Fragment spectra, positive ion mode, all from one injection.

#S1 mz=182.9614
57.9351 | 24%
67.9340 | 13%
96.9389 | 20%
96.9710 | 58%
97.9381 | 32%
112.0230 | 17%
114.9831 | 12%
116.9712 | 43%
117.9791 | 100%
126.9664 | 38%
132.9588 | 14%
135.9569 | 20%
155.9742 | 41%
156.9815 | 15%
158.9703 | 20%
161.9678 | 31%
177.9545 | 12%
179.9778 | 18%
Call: Reads as inorganic or metal-containing ion. Estimated probability 0.65. Retention time: 1636 s.

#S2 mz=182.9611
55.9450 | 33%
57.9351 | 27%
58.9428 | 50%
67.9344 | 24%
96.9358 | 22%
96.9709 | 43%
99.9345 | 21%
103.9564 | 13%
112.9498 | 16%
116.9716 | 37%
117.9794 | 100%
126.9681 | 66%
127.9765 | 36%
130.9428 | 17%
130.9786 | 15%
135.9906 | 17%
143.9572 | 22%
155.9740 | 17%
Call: Reads as inorganic or metal-containing ion. Estimated probability 0.65. Retention time: 1637 s.

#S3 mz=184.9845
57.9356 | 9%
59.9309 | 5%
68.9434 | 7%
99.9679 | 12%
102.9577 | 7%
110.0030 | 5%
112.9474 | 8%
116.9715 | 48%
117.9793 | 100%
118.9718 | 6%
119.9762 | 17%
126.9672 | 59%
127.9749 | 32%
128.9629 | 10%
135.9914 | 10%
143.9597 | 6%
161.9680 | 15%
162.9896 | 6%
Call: Reads as inorganic or metal-containing ion. Estimated probability 0.80. Retention time: 1637 s.

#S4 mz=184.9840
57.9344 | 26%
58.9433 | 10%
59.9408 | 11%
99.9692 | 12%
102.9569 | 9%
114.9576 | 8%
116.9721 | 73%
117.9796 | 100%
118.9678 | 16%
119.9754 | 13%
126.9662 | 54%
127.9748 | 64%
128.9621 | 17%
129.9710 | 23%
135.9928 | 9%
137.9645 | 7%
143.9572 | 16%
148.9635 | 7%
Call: Reads as inorganic or metal-containing ion. Estimated probability 0.80. Retention time: 1637 s.

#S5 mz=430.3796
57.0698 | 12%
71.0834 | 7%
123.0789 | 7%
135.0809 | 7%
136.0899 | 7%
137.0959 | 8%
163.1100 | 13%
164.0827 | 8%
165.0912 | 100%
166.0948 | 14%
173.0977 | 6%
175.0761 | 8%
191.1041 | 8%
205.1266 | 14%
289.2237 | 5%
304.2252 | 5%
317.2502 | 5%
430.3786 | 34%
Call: Small ions: 137.0959 C9H13O+, 57.0698 C4H9+. Formula: undetermined. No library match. Retention time: 1638 s.

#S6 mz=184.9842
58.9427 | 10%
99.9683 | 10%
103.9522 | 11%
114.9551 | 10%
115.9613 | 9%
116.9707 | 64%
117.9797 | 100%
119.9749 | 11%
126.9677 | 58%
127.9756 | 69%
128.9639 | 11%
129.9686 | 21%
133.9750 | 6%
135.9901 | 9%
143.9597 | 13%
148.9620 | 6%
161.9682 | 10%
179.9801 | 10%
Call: Reads as inorganic or metal-containing ion. Estimated probability 0.80. Retention time: 1639 s.

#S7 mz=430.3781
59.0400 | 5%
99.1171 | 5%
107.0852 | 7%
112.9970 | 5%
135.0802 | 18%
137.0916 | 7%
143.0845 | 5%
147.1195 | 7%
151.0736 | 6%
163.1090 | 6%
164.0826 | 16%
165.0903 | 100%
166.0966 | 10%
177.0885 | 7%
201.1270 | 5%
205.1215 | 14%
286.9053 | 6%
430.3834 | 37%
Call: Small ions: 143.0845 C11H11+, 135.0802 C9H11O+, 107.0852 C8H11+, 99.1171 C7H15+. Formula: undetermined. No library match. Retention time: 1639 s.

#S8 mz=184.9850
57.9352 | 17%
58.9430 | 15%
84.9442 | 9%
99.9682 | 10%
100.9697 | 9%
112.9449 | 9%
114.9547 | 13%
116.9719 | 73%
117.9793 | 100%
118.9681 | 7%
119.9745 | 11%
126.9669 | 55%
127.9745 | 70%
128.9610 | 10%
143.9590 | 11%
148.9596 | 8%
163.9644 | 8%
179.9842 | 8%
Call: Reads as inorganic or metal-containing ion. Estimated probability 0.80. Retention time: 1639 s.

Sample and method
Sample origin: Nepenthes x ventrata
MS platform: Bruker Daltonics maXis series
Time: 72 h
Method: concentrated injection, positive mode
Extract: polar (methanol buffer)
Treatment: untreated (no prey)
Material: leaf blade
Title: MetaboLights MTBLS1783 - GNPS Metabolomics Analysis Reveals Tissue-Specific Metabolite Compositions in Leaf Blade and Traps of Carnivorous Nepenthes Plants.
Keywords: GNPS Metabolomics MetaboLights
